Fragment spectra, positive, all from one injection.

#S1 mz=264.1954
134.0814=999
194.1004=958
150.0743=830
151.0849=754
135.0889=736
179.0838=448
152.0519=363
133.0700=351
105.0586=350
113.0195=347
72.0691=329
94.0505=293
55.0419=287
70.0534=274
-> Ion formula probably C16H26NO2+. Much of the strong signal is not assigned to this ion. Eluted at 1.3 min.

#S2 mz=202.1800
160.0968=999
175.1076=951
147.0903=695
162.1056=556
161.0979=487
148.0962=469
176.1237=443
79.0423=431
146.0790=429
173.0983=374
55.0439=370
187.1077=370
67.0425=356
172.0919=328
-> Ion formula probably C11H24NO2+. Much of the strong signal is not assigned to this ion. Eluted at 1.2 min.

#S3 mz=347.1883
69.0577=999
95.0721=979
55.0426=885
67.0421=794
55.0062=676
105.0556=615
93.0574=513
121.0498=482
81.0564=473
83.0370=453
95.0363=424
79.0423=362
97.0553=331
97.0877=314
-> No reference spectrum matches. No formula scored well. Eluted at 1.2 min.

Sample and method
Organism listed for the study: Marine sponges, algae and tunicates
Study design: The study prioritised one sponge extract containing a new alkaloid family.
This injection: extract: n-BuOH partition of EtOH extract; material: marine sponge n-BuOH extract; method: UPLC-QTOF MS/MS, Agilent 6545
Data set: Marine Specimens Lab
